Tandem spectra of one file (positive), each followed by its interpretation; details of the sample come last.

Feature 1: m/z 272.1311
55.0551 6 C4H7+
70.0655 12 C4H8N+
72.0809 8 C4H10N+
74.8838 5
84.0809 33 C5H10N+ (C8H12O3S lost)
86.0965 13 C5H12N+ (C8H10O3S lost)
100.0754 8 C5H10NO+ (C8H12O2S lost)
114.0909 10 C6H12NO+ (C7H10O2S lost)
133.0316 8 C5H9O2S+ (C8H13NO lost)
142.1224 6 C8H16NO+ (C5H6O2S lost)
272.1306 100 precursor
Interpretation: Likely formula C13H21NO3S ([M+H]+, ion C13H22NO3S+). A better scan would help confirm this. Retention time: 1.0 min.
Structure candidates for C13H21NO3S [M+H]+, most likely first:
  0.31 2,4-dimethyl-3-(3-morpholin-4-ylpropoxy)-2H-thiophen-5-one, CC1=C(OCCCN2CCOCC2)C(C)SC1=O
  0.69 not listed

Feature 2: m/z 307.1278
52.9872 5
70.0655 7 C4H8N+
72.0810 9 C4H10N+
84.0444 7 C4H6NO+
84.0807 100 C5H10N+
86.0963 8 C5H12N+
102.0913 85 C5H12NO+
110.0712 10
130.0864 9 C6H12NO2+ (C9H7NO3 lost)
200.1067 8 C13H14NO+ (C2H5NO4 lost)
206.9809 7
217.1338 7 C13H17N2O+ (C2H2O4 lost)
307.1284 25 precursor
Interpretation: Ion formula probably C15H19N2O5+. Retention time: 0.7 min.

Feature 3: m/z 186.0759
58.0657 3
60.0813 8
67.0545 3
68.0500 9 C4H6N+ (C4H6O4 lost)
69.0340 6 C4H5O+ (C4H7NO3 lost)
69.0702 4
70.0653 100 C4H8N+ (C4H4O4 lost)
72.0810 15 C4H10N+ (C4H2O4 lost)
82.0655 8 C5H8N+ (C3H4O4 lost)
84.0444 11 C4H6NO+ (C4H6O3 lost)
84.0808 29 C5H10N+ (C3H2O4 lost)
86.0603 7 C4H8NO+ (C4H4O3 lost)
86.0964 44 C5H12N+ (C3O4 lost)
96.0446 11 C5H6NO+ (C3H6O3 lost)
96.0809 3
97.0284 3
98.0601 10 C5H8NO+ (C3H4O3 lost)
98.0967 9 C6H12N+ (C2O4 lost)
112.0756 22 C6H10NO+ (C2H2O3 lost)
122.0965 4
126.0547 29 C6H8NO2+ (C2H4O2 lost)
126.0911 12
128.0709 9 C6H10NO2+ (C2H2O2 lost)
129.1022 8
138.0548 41 C7H8NO2+ (CH4O2 lost)
139.0869 6
139.1228 4
140.0704 60 C7H10NO2+ (CH2O2 lost)
140.1070 34
141.0762 7
142.0869 7 C7H12NO2+ (CO2 lost)
144.0656 24 C6H10NO3+ (C2H2O lost)
167.0532 7
168.0659 16 C8H10NO3+ (H2O lost)
168.1025 10
186.0765 31 precursor
Interpretation: [M+H-2H2O]+ of C8H15NO6; best candidate, uncertain: N-acetylglucosamine, CC(=O)NC1C(O)OC(CO)C(O)C1O. Retention time: 0.5 min.
Structure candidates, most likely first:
  0.57 N-acetylglucosamine, CC(=O)NC1C(O)OC(CO)C(O)C1O as [M+H-2H2O]+
  0.06 CC(=O)NC1C2OCC(O2)C(O)C1O as [M+H-H2O]+
  0.04 N-Acetyl-D-Mannosamine, CC(=O)NC(C=O)C(O)C(O)C(O)CO as [M+H-2H2O]+
  0.04 CC(=O)NC1=CC(O)C(CO)OC1O as [M+H-H2O]+
  0.29 not listed

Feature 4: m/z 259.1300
60.0810 5 C3H10N+ (C8H9NO5 lost)
70.0654 34 C4H8N+ (C7H11NO5 lost)
72.0809 13 C4H10N+ (C7H9NO5 lost)
81.0333 11 C5H5O+ (C6H14N2O4 lost)
82.0650 4 C5H8N+ (C6H11NO5 lost)
84.0444 19 C4H6NO+ (C7H13NO4 lost)
84.0808 100 C5H10N+ (C6H9NO5 lost)
86.0963 31 C5H12N+ (C6H7NO5 lost)
88.0390 8 C3H6NO2+ (C8H13NO3 lost)
98.0961 8 C6H12N+ (C5H7NO5 lost)
100.0212 5
100.0752 4 C5H10NO+ (C6H9NO4 lost)
104.1065 8 C5H14NO+ (C6H5NO4 lost)
111.0433 9 C6H7O2+ (C5H12N2O3 lost)
112.0753 8 C6H10NO+ (C5H9NO4 lost)
114.0546 9 C5H8NO2+ (C6H11NO3 lost)
114.0915 13 C6H12NO+ (C5H7NO4 lost)
116.0703 16 C5H10NO2+ (C6H9NO3 lost)
126.0909 9 C7H12NO+ (C4H7NO4 lost)
128.0704 14 C6H10NO2+ (C5H9NO3 lost)
129.1020 20 C6H13N2O+ (C5H6O4 lost)
130.0494 10 C5H8NO3+ (C6H11NO2 lost)
130.0861 62 C6H12NO2+ (C5H7NO3 lost)
140.0701 7 C7H10NO2+ (C4H9NO3 lost)
142.0862 17 C7H12NO2+ (C4H7NO3 lost)
144.1014 10 C7H14NO2+ (C4H5NO3 lost)
146.0262 11
147.1123 13 C6H15N2O2+ (C5H4O3 lost)
168.0651 13 C8H10NO3+ (C3H9NO2 lost)
200.1271 11 C10H18NO3+ (CHNO2 lost)
213.0861 4 C9H13N2O4+ (C2H6O lost)
213.1226 18 C10H17N2O3+ (CH2O2 lost)
214.1435 26
242.1020 7 C11H16NO5+ (NH3 lost)
242.1377 10
259.1301 54 precursor
Interpretation: Ion formula probably C11H19N2O5+. Retention time: 0.4 min.

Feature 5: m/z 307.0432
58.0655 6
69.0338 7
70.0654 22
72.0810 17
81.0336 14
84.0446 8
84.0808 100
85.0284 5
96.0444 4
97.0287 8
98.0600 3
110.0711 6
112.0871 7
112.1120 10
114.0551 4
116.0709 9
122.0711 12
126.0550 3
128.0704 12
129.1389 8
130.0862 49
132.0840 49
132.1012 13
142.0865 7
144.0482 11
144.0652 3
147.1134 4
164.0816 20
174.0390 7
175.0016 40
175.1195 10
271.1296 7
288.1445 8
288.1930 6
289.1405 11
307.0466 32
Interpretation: Losses from the precursor: C5H8O4 to 175.0016. Small ions: 130.0862 C6H12NO2+, 128.0704 C6H10NO2+, 122.0711 C6H8N3+, 116.0709 C5H10NO2+, 112.0871 C5H10N3+, 110.0711 C5H8N3+, 97.0287 C5H5O2+, 85.0284 C4H5O2+, 84.0808 C5H10N+, 84.0446 C4H6NO+, 81.0336 C5H5O+, 72.0810 C4H10N+, 70.0654 C4H8N+, 69.0338 C4H5O+, 58.0655 C3H8N+. Retention time: 0.3 min.

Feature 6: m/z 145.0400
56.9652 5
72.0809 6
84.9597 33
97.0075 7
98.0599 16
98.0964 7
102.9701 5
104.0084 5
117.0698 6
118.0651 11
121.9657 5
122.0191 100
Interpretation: Unassigned. Retention time: 1.1 min.

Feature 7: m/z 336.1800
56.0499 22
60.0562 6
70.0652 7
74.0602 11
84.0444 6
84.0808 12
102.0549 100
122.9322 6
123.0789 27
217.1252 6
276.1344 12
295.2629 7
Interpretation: Tentative formulas, best first: C18H26NO5+ (66% of fragment height). If C18H26NO5+: fragments: 102.0549 C4H8NO2+, 84.0808 C5H10N+, 84.0444 C4H6NO+, 74.0602 C3H8NO+, 70.0652 C4H8N+, 56.0499 C3H6N+. Retention time: 1.3 min.

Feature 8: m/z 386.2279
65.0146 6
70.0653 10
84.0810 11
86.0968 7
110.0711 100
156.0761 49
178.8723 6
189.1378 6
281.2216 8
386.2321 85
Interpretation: Tentative formulas, best first: C18H32N3O6+ (87% of fragment height). The first would be C18H31N3O6 as [M+H]+. If C18H32N3O6+: assigned ions: 281.2216 C16H29N2O2+, 189.1378 C12H17N2+, 156.0761 C6H10N3O2+, 110.0711 C5H8N3+, 86.0968 C5H12N+, 84.0810 C5H10N+, 70.0653 C4H8N+. Retention time: 1.2 min.

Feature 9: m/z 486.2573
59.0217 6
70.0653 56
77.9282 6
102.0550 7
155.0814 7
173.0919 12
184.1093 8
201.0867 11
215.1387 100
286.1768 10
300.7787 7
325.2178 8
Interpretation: Small ions: 173.0919 C7H13N2O3+, 155.0814 C7H11N2O2+, 102.0550 C4H8NO2+, 70.0653 C4H8N+. Retention time: 1.2 min.

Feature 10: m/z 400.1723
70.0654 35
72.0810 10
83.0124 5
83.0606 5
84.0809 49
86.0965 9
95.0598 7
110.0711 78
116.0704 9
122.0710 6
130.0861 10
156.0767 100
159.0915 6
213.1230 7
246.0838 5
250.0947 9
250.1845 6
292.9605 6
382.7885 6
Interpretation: Small ions: 159.0915 C10H11N2+, 156.0767 C6H10N3O2+, 130.0861 C6H12NO2+, 122.0710 C6H8N3+, 116.0704 C5H10NO2+, 110.0711 C5H8N3+, 95.0598 C5H7N2+, 86.0965 C5H12N+, 84.0809 C5H10N+, 72.0810 C4H10N+, 70.0654 C4H8N+. Tentative formulas, best first: C18H22N7O4+ (86% of fragment height). Retention time: 0.6 min.

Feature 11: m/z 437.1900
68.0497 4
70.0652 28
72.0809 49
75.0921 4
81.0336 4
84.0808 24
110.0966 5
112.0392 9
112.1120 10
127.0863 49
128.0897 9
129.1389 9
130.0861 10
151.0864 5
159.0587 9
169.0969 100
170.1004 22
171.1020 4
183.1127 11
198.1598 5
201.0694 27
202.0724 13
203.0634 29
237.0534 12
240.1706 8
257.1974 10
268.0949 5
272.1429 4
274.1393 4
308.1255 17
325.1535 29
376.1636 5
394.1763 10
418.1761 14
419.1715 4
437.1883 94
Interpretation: Small ions: 169.0969 C8H13N2O2+, 130.0861 C6H12NO2+, 129.1389 C7H17N2+, 127.0863 C6H11N2O+, 112.1120 C7H14N+, 112.0392 C5H6NO2+, 110.0966 C7H12N+, 84.0808 C5H10N+, 72.0809 C4H10N+, 70.0652 C4H8N+. Retention time: 0.4 min.

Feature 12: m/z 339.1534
56.0499 3 C3H6N+
70.0653 23 C4H8N+
72.0809 5 C4H10N+
74.0604 3 C3H8NO+
83.9653 3
84.0807 41 C5H10N+
86.0963 7 C5H12N+
89.9492 4
110.0713 16
116.0707 4 C5H10NO2+
120.0807 3 C8H10N+
126.0912 3 C7H12NO+
128.0706 6 C6H10NO2+
130.0865 7 C6H12NO2+
138.0543 4 C7H8NO2+
156.0768 6
160.0757 8 C10H10NO+ (C6H13NO5 lost)
164.0701 4 C9H10NO2+ (C7H13NO4 lost)
177.1026 6 C10H13N2O+ (C6H10O5 lost)
192.1013 5 C11H14NO2+ (C5H9NO4 lost)
209.1293 5
226.0803 7
249.9265 4
264.2397 3
294.1804 4
319.7621 3
321.1432 14 C16H21N2O5+ (H2O lost)
339.1539 100 precursor
Interpretation: Likely formula C16H22N2O6 ([M+H]+, ion C16H23N2O6+). Retention time: 0.6 min.

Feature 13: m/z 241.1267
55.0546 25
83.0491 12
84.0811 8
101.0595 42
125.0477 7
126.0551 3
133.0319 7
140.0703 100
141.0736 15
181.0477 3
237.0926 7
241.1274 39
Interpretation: Ion formula probably C12H18NO4+. What was isolated is the M+1 isotope of that ion. Retention time: 1.1 min.

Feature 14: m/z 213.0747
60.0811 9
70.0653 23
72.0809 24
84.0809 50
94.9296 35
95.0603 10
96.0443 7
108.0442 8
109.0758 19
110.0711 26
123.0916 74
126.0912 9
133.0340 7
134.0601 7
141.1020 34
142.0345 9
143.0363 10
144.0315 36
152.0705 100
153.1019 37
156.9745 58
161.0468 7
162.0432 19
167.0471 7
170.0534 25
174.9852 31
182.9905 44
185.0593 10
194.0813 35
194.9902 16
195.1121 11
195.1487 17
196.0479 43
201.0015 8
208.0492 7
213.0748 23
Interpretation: Ion formula probably C6H14KN4O2+. This ion alone may not settle the call. Retention time: 0.2 min.

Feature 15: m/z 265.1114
70.0655 4 C4H8N+ (C8H9N3OS lost)
81.0449 3
84.0443 3
84.0809 5 C5H10N+ (C7H7N3OS lost)
86.0603 6 C4H8NO+ (C8H9N3S lost)
101.0595 4
102.0548 11
105.0698 12 C8H9+ (C4H8N4OS lost)
122.0711 100 C6H8N3+ (C6H9NOS lost)
134.0965 6 C9H12N+ (C3H5N3OS lost)
144.0476 19 C6H10NOS+ (C6H7N3 lost)
146.0960 3
154.0851 3
164.1069 5 C10H14NO+ (C2H3N3S lost)
246.1129 5
Interpretation: Ion formula probably C12H17N4OS+. A better scan would help confirm this. Retention time: 0.8 min.

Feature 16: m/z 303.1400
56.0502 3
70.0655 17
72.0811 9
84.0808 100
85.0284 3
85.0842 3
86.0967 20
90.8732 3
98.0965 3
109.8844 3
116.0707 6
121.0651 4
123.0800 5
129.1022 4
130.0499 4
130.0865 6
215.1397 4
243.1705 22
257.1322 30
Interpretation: Small ions: 86.0967 C5H12N+, 84.0808 C5H10N+, 72.0811 C4H10N+, 70.0655 C4H8N+. Retention time: 0.6 min.

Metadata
Organism: Mus musculus
MS platform: Q Exactive
Preparation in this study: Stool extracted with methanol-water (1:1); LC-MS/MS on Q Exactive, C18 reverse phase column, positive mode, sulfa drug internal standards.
Treatment: BBS (control)
Strain: C57BL/6N
Extract: methanol-water (1:1)
Material: stool
Sleep: sleep deprivation
Method: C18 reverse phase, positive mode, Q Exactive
Latitude and longitude as deposited: 42.06 N, 87.67 W
Time: post stress
Study: ONR Primary - Stool
Repository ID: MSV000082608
